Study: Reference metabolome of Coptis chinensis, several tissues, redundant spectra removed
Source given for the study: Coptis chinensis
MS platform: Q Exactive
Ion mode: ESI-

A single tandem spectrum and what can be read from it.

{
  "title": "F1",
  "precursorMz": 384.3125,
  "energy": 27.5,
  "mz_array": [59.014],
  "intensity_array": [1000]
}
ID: Likely formula C22H43NO4 ([M-H]-, ion C22H42NO4-).
Candidates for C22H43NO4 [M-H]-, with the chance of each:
- [(2R,3S)-2-acetamido-1-hydroxyoctadecan-3-yl] acetate, CCCCCCCCCCCCCCCC(OC(C)=O)C(CO)NC(C)=O: 15%
- 1,2-diacetylsphingosine, CCCCCCCCCCCCCCCC(O)C(COC(C)=O)NC(C)=O: 6%
- not listed: 79%
Peaks:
- m/z 59.014 C2H3O2-
